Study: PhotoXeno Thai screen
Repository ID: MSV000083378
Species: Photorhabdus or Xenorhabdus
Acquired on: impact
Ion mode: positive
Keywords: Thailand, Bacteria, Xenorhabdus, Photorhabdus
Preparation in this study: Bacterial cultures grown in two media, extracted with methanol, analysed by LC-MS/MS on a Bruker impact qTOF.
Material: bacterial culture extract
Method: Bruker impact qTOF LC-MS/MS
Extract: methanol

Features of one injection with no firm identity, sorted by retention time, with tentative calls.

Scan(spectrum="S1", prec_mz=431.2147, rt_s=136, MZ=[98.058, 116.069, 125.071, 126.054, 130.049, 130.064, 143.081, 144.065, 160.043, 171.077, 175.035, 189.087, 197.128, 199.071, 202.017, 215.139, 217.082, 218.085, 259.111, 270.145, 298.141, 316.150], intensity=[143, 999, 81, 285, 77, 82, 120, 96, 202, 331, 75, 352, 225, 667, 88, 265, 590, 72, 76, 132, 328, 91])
Ion C18H31N4O8+, likely [M+H]+ of C18H30N4O8; structure open. Confidence 0.85.
Peak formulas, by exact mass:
  98.058: C5H8NO+
  116.069: C5H10NO2+
  125.071: C6H9N2O+
  126.054: C6H8NO2+
  130.049: C5H8NO3+
  130.064: C9H8N+
  143.081: C6H11N2O2+
  144.065: C6H10NO3+
  171.077: C7H11N2O3+
  175.035: C5H7N2O5+
  189.087: C7H13N2O4+
  197.128: C10H17N2O2+
  199.071: C8H11N2O4+
  215.139: C10H19N2O3+
  259.111: C7H19N2O8+
  316.150: C13H22N3O6+

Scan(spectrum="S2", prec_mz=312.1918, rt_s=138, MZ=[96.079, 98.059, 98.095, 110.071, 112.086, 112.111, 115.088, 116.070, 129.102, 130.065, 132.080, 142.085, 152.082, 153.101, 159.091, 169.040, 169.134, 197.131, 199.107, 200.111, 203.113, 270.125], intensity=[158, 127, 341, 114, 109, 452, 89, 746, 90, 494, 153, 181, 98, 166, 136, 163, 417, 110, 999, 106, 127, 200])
Low-mass fragments fit 116.070 C5H10NO2+, 112.111 C7H14N+, 98.095 C6H12N+.

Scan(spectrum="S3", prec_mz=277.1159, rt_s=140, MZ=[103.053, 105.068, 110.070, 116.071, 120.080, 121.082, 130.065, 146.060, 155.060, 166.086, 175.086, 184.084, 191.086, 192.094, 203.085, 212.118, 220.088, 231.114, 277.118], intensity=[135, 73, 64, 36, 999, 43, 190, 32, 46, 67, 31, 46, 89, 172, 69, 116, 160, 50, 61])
Best ion formula, uncertain: C14H17N2O4+. A better scan would help confirm this. Confidence 0.83.
Peak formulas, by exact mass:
  103.053: C8H7+
  105.068: C8H9+
  120.080: C8H10N+
  130.065: C9H8N+
  155.060: C10H7N2+
  166.086: C9H12NO2+
  277.118: precursor

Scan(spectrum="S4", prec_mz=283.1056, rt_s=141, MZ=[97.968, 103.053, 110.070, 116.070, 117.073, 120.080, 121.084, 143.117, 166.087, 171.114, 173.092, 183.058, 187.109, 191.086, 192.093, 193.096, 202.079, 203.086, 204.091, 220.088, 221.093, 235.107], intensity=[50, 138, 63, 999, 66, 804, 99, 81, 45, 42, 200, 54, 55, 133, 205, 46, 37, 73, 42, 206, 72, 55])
Likely metal adduct ion. Confidence 0.52.

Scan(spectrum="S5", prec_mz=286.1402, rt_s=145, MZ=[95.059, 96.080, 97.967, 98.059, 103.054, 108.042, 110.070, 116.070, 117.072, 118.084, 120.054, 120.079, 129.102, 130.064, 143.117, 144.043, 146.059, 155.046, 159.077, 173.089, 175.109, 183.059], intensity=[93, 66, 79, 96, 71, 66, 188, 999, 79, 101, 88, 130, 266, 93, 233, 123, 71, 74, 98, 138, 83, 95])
Low-mass fragments fit 118.084 C5H12NO2+, 116.070 C5H10NO2+.

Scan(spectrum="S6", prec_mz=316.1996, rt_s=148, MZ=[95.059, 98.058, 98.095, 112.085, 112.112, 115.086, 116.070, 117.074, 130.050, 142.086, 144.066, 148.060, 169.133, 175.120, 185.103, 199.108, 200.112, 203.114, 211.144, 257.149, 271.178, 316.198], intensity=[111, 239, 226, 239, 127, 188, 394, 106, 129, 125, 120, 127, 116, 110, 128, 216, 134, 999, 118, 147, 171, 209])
Best ion formula, uncertain: C13H26N5O4+. A better scan would help confirm this. Confidence 0.61.
Peak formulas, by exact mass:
  95.059: C5H7N2+
  98.058: C5H8NO+
  98.095: C6H12N+
  112.085: C5H10N3+
  112.112: C7H14N+
  115.086: C5H11N2O+
  116.070: C5H10NO2+
  130.050: C5H8NO3+
  142.086: C7H12NO2+
  144.066: C6H10NO3+
  169.133: C9H17N2O+
  185.103: C7H13N4O2+
  199.108: C9H15N2O3+
  200.112: C7H14N5O2+
  203.114: C7H15N4O3+
  211.144: C11H19N2O2+
  257.149: C12H21N2O4+
  271.178: C12H23N4O3+
  316.198: precursor

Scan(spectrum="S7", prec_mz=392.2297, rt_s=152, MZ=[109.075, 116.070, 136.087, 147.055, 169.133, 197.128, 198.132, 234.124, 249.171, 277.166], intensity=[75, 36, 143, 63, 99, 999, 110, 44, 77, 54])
Tentative formulas, best first: C24H30N3O2+ (93% of fragment height).

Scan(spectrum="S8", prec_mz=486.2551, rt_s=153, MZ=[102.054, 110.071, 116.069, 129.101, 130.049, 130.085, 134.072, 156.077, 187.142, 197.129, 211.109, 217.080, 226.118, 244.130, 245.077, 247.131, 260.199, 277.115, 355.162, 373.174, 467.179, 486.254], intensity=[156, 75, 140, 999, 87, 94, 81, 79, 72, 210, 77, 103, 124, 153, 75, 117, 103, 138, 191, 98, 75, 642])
Best ion formula, uncertain: C21H36N5O8+. A better scan would help confirm this. Confidence 0.73.
Peak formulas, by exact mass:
  102.054: C4H8NO2+
  110.071: C5H8N3+
  116.069: C5H10NO2+
  130.049: C5H8NO3+
  130.085: C6H12NO2+
  156.077: C6H10N3O2+
  187.142: C9H19N2O2+
  217.080: C8H13N2O5+
  226.118: C10H16N3O3+
  247.131: C15H19O3+
  260.199: C17H26NO+
  373.174: C20H25N2O5+
  486.254: precursor

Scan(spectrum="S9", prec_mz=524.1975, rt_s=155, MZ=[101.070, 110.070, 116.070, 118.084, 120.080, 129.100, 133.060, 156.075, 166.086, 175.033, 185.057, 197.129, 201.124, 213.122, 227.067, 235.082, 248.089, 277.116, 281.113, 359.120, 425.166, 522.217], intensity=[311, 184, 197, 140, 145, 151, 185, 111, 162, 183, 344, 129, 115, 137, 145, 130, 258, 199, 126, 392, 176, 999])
Ion C22H30N5O10+, likely [M+H]+ of C22H29N5O10; structure open. Likely class: Polypeptides. Confidence 0.92.
Candidates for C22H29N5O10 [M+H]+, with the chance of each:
  NC(=O)CCC(NC(=O)C(CC(=O)O)NC(=O)C(N)CC(=O)O)C(=O)NC(Cc1ccccc1)C(=O)O (in silico), p=16%
  not listed, p=84%
Peak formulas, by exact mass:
  101.070: C4H9N2O+
  110.070: C5H8N3+
  116.070: C5H10NO2+
  120.080: C8H10N+
  133.060: C4H9N2O3+
  156.075: C6H10N3O2+
  166.086: C9H12NO2+
  175.033: C5H7N2O5+
  197.129: C10H17N2O2+
  213.122: C10H17N2O3+
  277.116: C14H17N2O4+
  425.166: C18H25N4O8+

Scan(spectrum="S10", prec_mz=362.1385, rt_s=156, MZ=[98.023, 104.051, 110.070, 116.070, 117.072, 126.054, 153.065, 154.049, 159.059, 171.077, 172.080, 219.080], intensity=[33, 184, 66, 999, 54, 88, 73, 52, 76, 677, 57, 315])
[M+H]+ of C14H23N3O6S; a weak lead is Asp-Met-Pro, CSCCC(NC(=O)C(N)CC(=O)O)C(=O)N1CCCC1C(=O)O or something close to it. Likely class: Carboxylic acids and derivatives. Confidence 0.52.
Candidates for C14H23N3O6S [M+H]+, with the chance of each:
  Asp-Met-Pro, CSCCC(NC(=O)C(N)CC(=O)O)C(=O)N1CCCC1C(=O)O, p=41%
  Met-Asp-Pro, CSCCC(N)C(=O)NC(CC(=O)O)C(=O)N1CCCC1C(=O)O, p=4%
  not listed, p=55%
Peak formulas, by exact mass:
  104.051: C4H10NS+
  110.070: C5H8N3+
  116.070: C5H10NO2+
  126.054: C6H8NO2+
  153.065: C7H9N2O2+
  154.049: C7H8NO3+
  159.059: C6H11N2OS+
  171.077: C7H11N2O3+
  219.080: C8H15N2O3S+

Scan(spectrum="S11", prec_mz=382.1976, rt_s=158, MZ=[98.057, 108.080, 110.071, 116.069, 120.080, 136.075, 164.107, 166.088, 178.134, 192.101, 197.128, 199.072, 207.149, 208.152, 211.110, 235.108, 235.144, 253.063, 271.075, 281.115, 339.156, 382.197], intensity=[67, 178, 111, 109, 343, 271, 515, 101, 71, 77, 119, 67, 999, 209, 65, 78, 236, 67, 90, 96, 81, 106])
Tentative formulas, best first: C16H33NO7P+ (90% of fragment height). Low-mass fragments fit 116.069 C5H10NO2+.

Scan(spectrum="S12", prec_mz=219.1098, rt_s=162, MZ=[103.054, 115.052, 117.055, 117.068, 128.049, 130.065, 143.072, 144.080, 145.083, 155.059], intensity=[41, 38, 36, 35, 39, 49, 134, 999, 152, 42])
Best ion formula, uncertain: C12H15N2O2+. A better scan would help confirm this. Confidence 0.80.
Peak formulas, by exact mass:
  103.054: C8H7+
  130.065: C9H8N+
  144.080: C10H10N+
  155.059: C10H7N2+

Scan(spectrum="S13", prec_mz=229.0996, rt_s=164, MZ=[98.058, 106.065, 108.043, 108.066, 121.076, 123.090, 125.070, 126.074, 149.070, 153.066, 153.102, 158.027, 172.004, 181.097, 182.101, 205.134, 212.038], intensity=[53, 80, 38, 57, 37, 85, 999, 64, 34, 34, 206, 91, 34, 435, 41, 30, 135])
[M+H]+ of C10H16N2O2S; a weak lead is cyclo(methionylpropyl), CSCCC1NC(=O)C2CCCN2C1=O or something close to it. Confidence 0.51.
Candidates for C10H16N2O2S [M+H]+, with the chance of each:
  cyclo(methionylpropyl), CSCCC1NC(=O)C2CCCN2C1=O, p=51%
  not listed, p=49%
Peak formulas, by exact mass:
  98.058: C5H8NO+
  106.065: C7H8N+
  123.090: C7H11N2+
  125.070: C6H9N2O+
  153.102: C8H13N2O+
  158.027: C6H8NO2S+
  181.097: C9H13N2O2+

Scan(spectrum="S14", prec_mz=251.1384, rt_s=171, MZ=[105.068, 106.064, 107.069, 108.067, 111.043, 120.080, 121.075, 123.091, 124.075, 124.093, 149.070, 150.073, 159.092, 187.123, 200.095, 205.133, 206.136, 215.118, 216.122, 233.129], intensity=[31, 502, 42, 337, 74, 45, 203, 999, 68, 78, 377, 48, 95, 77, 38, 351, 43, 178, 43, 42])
Best ion formula, uncertain: C13H19N2O3+. Another ion of the same compound would help confirm this. Confidence 0.64.
Peak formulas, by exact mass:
  106.064: C7H8N+
  111.043: C6H7O2+
  120.080: C8H10N+
  121.075: C7H9N2+
  123.091: C7H11N2+
  124.075: C7H10NO+
  149.070: C8H9N2O+
  159.092: C10H11N2+
  187.123: C12H15N2+
  205.133: C12H17N2O+
  215.118: C13H15N2O+
  233.129: C13H17N2O2+

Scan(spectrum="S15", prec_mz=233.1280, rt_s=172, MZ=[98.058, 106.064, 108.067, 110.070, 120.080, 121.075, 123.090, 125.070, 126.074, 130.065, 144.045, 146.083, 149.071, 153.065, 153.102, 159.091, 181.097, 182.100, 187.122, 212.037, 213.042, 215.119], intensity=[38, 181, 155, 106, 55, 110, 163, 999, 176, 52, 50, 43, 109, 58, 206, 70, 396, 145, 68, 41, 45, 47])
Best ion formula, uncertain: C13H17N2O2+. A better scan would help confirm this. Confidence 0.71.
Peak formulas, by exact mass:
  106.064: C7H8N+
  120.080: C8H10N+
  121.075: C7H9N2+
  123.090: C7H11N2+
  125.070: C6H9N2O+
  130.065: C9H8N+
  144.045: C9H6NO+
  149.071: C8H9N2O+
  153.065: C7H9N2O2+
  153.102: C8H13N2O+
  159.091: C10H11N2+
  181.097: C9H13N2O2+
  187.122: C12H15N2+
  215.119: C13H15N2O+
